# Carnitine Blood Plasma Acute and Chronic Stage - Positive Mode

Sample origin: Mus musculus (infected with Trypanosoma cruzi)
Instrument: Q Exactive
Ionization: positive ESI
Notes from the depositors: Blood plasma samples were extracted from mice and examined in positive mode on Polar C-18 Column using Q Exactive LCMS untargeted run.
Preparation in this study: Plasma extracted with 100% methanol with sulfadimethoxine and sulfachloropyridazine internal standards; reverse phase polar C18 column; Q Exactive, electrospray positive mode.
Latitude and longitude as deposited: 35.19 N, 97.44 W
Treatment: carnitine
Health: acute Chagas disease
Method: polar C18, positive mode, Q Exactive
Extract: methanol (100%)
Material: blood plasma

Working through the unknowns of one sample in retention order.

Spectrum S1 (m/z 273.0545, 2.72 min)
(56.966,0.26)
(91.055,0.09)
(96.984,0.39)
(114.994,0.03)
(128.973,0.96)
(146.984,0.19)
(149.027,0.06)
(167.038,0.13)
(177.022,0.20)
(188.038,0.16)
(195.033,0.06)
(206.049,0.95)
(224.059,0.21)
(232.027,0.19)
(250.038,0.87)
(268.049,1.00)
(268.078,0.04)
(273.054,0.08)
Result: Likely calcium adduct ion: CaC12H13N2O3+. Estimated probability 0.56.

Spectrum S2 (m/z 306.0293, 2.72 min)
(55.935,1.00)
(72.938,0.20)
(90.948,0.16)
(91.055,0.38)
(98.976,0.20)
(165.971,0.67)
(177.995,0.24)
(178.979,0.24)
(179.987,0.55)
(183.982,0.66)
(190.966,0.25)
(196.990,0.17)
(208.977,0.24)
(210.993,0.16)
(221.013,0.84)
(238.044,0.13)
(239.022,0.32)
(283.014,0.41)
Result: Fragments with one fitting formula: 91.055 C7H7+. Possible markers: 91.055 (benzyl or tropylium).

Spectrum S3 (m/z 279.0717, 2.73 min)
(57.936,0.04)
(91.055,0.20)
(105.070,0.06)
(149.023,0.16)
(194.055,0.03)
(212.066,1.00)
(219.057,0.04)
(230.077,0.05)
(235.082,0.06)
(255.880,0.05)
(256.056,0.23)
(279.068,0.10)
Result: Not annotated.

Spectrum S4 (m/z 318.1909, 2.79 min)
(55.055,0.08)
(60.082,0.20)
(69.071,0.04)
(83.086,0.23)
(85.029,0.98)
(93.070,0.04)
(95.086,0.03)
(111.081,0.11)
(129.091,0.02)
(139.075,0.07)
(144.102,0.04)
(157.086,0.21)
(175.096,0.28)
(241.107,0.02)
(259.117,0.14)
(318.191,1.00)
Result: A weak lead: CAR 8:1;O2, C15H27NO6, [M+H]+. Estimated probability 0.69.
Fragment ions: m/z 318.191 C15H28NO6+ precursor; m/z 259.117 C12H19O6+ loss of C3H9N; m/z 175.096 C8H15O4+; m/z 157.086 C8H13O3+; m/z 144.102 C7H14NO2+; m/z 139.075 C8H11O2+; m/z 111.081 C7H11O+; m/z 85.029 C4H5O2+; m/z 83.086 C6H11+; m/z 69.071 C5H9+; m/z 60.082 C3H10N+; m/z 55.055 C4H7+

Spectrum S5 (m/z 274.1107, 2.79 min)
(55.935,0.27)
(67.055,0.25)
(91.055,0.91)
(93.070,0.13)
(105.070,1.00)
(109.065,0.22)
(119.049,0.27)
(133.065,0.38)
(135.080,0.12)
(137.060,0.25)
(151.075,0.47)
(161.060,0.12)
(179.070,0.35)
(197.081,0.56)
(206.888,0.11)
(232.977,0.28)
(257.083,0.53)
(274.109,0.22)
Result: Best ion formula, uncertain: C12H20NO4S+. Estimated probability 0.80.
Fragment ions: m/z 274.109 C12H20NO4S+ precursor; m/z 197.081 C10H13O4+ loss of C2H7NS; m/z 179.070 C10H11O3+ loss of C2H9NOS; m/z 161.060 C10H9O2+; m/z 151.075 C9H11O2+; m/z 137.060 C8H9O2+; m/z 135.080 C9H11O+; m/z 133.065 C9H9O+; m/z 119.049 C8H7O+; m/z 109.065 C7H9O+; m/z 105.070 C8H9+; m/z 93.070 C7H9+; m/z 91.055 C7H7+; m/z 67.055 C5H7+

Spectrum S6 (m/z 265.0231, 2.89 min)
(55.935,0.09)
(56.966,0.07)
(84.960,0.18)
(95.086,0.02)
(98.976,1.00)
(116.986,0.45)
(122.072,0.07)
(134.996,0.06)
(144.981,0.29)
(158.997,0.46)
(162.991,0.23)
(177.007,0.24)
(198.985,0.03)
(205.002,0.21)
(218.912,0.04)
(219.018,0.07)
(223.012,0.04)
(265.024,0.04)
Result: Likely calcium adduct ion: CaC7H13O8+. Estimated probability 0.92.

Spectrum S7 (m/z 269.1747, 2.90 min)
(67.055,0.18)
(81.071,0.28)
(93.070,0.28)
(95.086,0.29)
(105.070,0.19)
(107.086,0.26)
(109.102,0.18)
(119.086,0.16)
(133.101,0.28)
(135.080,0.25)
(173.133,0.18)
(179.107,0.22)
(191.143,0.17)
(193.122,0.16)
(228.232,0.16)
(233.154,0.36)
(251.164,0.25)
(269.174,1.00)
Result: Neutral losses: H2O to 251.164, 2 H2O to 233.154. Fragments with one fitting formula: 133.101 C10H13+, 119.086 C9H11+, 109.102 C8H13+, 107.086 C8H11+, 105.070 C8H9+, 95.086 C7H11+, 93.070 C7H9+, 81.071 C6H9+, 67.055 C5H7+.

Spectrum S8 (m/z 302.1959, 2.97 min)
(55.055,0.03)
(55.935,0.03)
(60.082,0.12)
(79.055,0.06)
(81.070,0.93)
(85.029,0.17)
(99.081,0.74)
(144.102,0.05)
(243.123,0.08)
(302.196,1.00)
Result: Ion C15H28NO5+, likely [M+H]+ of C15H27NO5; structure open. Estimated probability 0.74.
Fragment ions: m/z 302.196 C15H28NO5+ precursor; m/z 243.123 C12H19O5+ loss of C3H9N; m/z 144.102 C7H14NO2+; m/z 99.081 C6H11O+; m/z 85.029 C4H5O2+; m/z 81.070 C6H9+; m/z 79.055 C6H7+; m/z 60.082 C3H10N+

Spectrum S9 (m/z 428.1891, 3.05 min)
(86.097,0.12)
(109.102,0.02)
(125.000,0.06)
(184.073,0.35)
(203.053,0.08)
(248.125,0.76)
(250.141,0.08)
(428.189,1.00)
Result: Neutral losses: C6H12O6 to 248.125. Fragments with one fitting formula: 86.097 C5H12N+. Formula candidates: C18H31NNaO9+ (score 0.43, explains 100%).

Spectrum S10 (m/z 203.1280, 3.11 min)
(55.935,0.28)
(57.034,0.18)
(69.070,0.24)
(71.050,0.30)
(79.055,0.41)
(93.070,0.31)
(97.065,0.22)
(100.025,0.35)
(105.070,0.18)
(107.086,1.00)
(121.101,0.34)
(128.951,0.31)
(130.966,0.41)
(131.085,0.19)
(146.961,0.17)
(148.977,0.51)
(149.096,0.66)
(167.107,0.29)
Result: Ion C10H19O4+, likely [M+H]+ of C10H18O4; structure open. Estimated probability 0.89.
Fragment ions: m/z 167.107 C10H15O2+ loss of 2 H2O; m/z 149.096 C10H13O+ loss of 3 H2O; m/z 131.085 C10H11+ loss of H8O4; m/z 121.101 C9H13+ loss of CH6O4; m/z 107.086 C8H11+ loss of C2H8O4; m/z 105.070 C8H9+ loss of C2H10O4; m/z 97.065 C6H9O+; m/z 93.070 C7H9+; m/z 79.055 C6H7+; m/z 71.050 C4H7O+; m/z 69.070 C5H9+; m/z 57.034 C3H5O+

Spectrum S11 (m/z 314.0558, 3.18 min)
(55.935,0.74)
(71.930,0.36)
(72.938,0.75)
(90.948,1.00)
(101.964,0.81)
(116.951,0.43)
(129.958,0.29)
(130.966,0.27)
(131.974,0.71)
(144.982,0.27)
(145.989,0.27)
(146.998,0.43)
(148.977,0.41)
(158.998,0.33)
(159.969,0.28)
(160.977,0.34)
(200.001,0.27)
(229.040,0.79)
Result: Reads as inorganic or metal-containing ion. Estimated probability 0.80.

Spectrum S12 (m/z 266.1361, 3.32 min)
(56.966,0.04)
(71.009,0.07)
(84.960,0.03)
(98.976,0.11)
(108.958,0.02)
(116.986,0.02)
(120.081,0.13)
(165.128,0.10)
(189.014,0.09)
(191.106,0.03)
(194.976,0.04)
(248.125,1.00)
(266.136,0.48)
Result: Neutral losses: H2O to 248.125. Fragments with one fitting formula: 165.128 C11H17O+. Formula candidates: C12H21NNaO4+ (score 0.29, explains 45%).

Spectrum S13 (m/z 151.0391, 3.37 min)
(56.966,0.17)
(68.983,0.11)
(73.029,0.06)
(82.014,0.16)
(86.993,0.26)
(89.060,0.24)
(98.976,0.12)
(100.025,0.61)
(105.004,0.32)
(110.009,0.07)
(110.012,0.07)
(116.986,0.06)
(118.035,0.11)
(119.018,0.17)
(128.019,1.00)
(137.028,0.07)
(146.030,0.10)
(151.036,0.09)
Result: Best ion formula, uncertain: C8H7O3+. May be an in-source fragment. Some main peaks are unassigned, so the spectrum may be mixed.

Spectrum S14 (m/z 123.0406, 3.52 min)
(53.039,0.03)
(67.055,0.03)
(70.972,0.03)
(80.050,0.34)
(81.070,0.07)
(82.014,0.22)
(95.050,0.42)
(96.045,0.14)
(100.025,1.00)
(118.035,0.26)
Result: Likely magnesium adduct ion: MgC4H7N2O+. Estimated probability 0.92.

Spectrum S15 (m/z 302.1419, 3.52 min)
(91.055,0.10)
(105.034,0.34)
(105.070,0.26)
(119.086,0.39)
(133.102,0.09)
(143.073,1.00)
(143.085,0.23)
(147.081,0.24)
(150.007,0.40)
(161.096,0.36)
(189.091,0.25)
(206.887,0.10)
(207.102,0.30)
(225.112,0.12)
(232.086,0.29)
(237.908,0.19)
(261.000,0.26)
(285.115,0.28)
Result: Best ion formula, uncertain: C14H24NO4S+. This scan alone may not settle the call. Estimated probability 0.88.
Fragment ions: m/z 225.112 C12H17O4+ loss of C2H7NS; m/z 207.102 C12H15O3+ loss of C2H9NOS; m/z 189.091 C12H13O2+; m/z 161.096 C11H13O+; m/z 147.081 C10H11O+; m/z 143.085 C11H11+; m/z 133.102 C10H13+; m/z 119.086 C9H11+; m/z 105.070 C8H9+; m/z 105.034 C7H5O+; m/z 91.055 C7H7+

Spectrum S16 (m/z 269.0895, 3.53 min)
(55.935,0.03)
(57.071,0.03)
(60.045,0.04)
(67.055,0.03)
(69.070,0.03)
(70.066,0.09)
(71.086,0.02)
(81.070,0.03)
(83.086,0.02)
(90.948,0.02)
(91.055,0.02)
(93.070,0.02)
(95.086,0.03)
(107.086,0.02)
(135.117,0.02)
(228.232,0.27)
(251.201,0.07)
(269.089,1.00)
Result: The ion is C13H14N2NaO3+. This ion alone may not settle the call.

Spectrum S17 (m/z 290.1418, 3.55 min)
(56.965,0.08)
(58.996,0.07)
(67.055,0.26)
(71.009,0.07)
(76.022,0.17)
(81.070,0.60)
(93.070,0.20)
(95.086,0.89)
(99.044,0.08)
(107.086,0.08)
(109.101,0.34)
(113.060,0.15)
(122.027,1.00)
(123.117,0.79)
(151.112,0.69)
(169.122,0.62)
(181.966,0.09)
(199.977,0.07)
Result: Best ion formula, uncertain: C13H24NO4S+. Estimated probability 0.84.
Fragment ions: m/z 169.122 C10H17O2+; m/z 151.112 C10H15O+; m/z 123.117 C9H15+; m/z 122.027 C3H8NO2S+; m/z 113.060 C6H9O2+; m/z 109.101 C8H13+; m/z 107.086 C8H11+; m/z 99.044 C5H7O2+; m/z 95.086 C7H11+; m/z 93.070 C7H9+; m/z 81.070 C6H9+; m/z 76.022 C2H6NS+; m/z 67.055 C5H7+; m/z 58.996 C2H3S+

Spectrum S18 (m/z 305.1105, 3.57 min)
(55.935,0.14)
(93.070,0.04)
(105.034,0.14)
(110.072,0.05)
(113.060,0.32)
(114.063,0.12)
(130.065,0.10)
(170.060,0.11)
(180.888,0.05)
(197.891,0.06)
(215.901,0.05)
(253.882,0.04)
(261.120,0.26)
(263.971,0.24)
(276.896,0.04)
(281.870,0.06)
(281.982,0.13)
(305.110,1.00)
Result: Neutral losses: CO2 to 261.120. Fragments with one fitting formula: 130.065 C9H8N+, 113.060 C6H9O2+, 110.072 C5H8N3+, 93.070 C7H9+. Possible markers: 130.065 (indole methylene), 110.072 (histidine immonium).

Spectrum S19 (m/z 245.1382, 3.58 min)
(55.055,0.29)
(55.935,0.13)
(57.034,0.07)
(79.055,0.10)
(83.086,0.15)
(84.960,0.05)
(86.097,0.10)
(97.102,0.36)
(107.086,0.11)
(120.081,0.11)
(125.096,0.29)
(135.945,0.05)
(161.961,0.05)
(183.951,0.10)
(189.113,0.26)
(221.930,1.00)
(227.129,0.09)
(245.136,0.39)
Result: Neutral losses: C6H10O5 to 83.086. Fragments with one fitting formula: 125.096 C8H13O+, 120.081 C8H10N+, 107.086 C8H11+, 97.102 C7H13+, 86.097 C5H12N+, 83.086 C6H11+, 79.055 C6H7+, 57.034 C3H5O+, 55.055 C4H7+.

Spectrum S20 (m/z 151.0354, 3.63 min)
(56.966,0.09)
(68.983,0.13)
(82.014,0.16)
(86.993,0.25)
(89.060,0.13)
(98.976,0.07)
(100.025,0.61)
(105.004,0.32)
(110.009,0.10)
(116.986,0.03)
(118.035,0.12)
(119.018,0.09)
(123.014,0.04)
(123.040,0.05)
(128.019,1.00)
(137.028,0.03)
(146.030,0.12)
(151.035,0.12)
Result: Likely magnesium adduct ion: MgC5H7N2O2+. Estimated probability 0.79.

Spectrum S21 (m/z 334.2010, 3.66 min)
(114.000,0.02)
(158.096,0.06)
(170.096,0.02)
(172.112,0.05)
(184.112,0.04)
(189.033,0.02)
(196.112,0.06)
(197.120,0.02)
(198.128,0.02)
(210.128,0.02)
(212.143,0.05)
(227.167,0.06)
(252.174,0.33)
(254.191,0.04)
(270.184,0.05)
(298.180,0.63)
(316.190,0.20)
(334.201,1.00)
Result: Ion C19H28NO4+, likely [M+H]+ of C19H27NO4; structure open. Estimated probability 0.84.
Fragment ions: m/z 334.201 C19H28NO4+ precursor; m/z 298.180 C19H24NO2+ loss of 2 H2O; m/z 254.191 C18H24N+ loss of CH4O4; m/z 252.174 C18H22N+ loss of CH6O4; m/z 227.167 C16H21N+•; m/z 212.143 C15H18N+; m/z 184.112 C13H14N+; m/z 172.112 C12H14N+; m/z 158.096 C11H12N+

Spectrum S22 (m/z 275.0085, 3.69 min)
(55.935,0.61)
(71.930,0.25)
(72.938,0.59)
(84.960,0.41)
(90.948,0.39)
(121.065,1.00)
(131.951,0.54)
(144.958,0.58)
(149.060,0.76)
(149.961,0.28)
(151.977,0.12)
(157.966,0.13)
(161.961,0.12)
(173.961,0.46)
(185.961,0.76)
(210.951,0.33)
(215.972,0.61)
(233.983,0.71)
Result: Reads as inorganic or metal-containing ion. Estimated probability 0.80.

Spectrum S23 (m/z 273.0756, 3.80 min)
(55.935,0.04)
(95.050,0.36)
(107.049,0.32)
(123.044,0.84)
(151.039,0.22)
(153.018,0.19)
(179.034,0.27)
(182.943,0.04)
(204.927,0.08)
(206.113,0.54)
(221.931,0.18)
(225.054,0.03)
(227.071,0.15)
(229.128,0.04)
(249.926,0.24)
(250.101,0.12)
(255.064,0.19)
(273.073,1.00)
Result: Neutral losses: CH2O2 to 227.071. Fragments with one fitting formula: 123.044 C7H7O2+, 107.049 C7H7O+, 95.050 C6H7O+.

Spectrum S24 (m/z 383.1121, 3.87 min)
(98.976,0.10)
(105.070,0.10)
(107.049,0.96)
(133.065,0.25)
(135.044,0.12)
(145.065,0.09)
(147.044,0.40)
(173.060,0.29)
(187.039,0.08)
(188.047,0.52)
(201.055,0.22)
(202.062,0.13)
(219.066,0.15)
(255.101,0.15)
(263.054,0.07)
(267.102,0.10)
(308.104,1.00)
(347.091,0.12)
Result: Best ion formula, uncertain: C21H19O7+. Estimated probability 0.69.
Fragment ions: m/z 347.091 C21H15O5+ loss of 2 H2O; m/z 308.104 C19H16O4+•; m/z 267.102 C17H15O3+; m/z 255.101 C16H15O3+; m/z 219.066 C12H11O4+; m/z 202.062 C12H10O3+•; m/z 201.055 C12H9O3+; m/z 188.047 C11H8O3+•; m/z 187.039 C11H7O3+; m/z 173.060 C11H9O2+; m/z 147.044 C9H7O2+; m/z 145.065 C10H9O+; m/z 135.044 C8H7O2+; m/z 133.065 C9H9O+; m/z 107.049 C7H7O+; m/z 105.070 C8H9+

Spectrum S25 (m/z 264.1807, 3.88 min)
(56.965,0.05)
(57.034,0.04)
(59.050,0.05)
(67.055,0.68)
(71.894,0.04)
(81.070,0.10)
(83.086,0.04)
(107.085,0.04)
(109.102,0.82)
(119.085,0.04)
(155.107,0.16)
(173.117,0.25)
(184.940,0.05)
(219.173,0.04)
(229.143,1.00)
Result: A weak lead: MG 9:1;O, C12H22O5, [M+NH4]+. Estimated probability 0.55.
Fragment ions: m/z 229.143 C12H21O4+ loss of H2O + NH3; m/z 173.117 C9H17O3+ loss of C3H9NO2; m/z 155.107 C9H15O2+; m/z 109.102 C8H13+; m/z 81.070 C6H9+; m/z 67.055 C5H7+; m/z 59.050 C3H7O+
